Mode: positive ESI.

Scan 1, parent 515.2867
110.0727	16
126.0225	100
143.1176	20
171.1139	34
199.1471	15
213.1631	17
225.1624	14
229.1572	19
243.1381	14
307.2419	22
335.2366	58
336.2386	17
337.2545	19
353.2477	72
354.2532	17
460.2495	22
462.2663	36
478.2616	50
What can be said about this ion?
Likely formula C26H43NO7S ([M+H]+, ion C26H44NO7S+). Class: Steroids and steroid derivatives. The selected precursor is its M+1 isotope peak. (p = 0.90). tR 4.1 min.

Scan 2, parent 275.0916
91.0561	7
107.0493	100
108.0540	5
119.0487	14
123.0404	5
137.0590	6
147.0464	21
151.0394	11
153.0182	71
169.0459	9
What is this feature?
[M+H]+ of C15H14O5; probably phloretin, O=C(CCc1ccc(O)cc1)c1c(O)cc(O)cc1O or a near isomer. Class: Linear 1,3-diarylpropanoids. (p = 0.74). tR 4.4 min.
Chance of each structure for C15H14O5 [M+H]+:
- phloretin, O=C(CCc1ccc(O)cc1)c1c(O)cc(O)cc1O: 0.43
- other: 0.57
Annotated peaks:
- 153.0182: C7H5O4+
- 151.0394: C8H7O3+
- 137.0590: C8H9O2+
- 119.0487: C8H7O+
- 107.0493: C7H7O+

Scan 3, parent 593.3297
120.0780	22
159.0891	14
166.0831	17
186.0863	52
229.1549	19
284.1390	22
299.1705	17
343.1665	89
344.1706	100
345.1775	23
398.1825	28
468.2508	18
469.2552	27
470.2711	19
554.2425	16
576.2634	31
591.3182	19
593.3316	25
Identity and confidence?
Formula: undetermined. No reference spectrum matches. tR 4.6 min.

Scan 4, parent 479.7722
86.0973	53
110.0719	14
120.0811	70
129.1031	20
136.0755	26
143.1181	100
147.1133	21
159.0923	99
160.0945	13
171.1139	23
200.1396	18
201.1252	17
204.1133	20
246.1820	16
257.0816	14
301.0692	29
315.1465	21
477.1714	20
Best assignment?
Fragments with one fitting formula: 159.0923 C10H11N2+, 147.1133 C6H15N2O2+, 143.1181 C7H15N2O+. Formula: undetermined. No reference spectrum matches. tR 3.8 min.

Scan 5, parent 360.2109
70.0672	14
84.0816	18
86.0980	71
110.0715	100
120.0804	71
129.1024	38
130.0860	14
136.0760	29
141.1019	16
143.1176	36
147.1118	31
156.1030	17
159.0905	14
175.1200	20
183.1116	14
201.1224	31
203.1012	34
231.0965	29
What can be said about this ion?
Fragments with one fitting formula: 143.1176 C7H15N2O+, 130.0860 C6H12NO2+, 110.0715 C5H8N3+. Formula: undetermined. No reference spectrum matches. tR 3.2 min.

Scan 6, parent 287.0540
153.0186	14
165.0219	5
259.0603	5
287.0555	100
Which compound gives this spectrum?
Tentative composition C10H12ClN4O4+. (p = 0.55). tR 4.5 min.
Annotated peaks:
- 287.0555: C10H12ClN4O4+ (precursor)
- 259.0603: C9H12ClN4O3+
- 165.0219: C8H6ClN2+
- 153.0186: C7H5O4+

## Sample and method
Species: Mus musculus
Instrument: impact
Sample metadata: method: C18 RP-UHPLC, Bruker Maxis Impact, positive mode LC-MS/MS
Keywords: GNPS, Metabolomics, mus musculus
MassIVE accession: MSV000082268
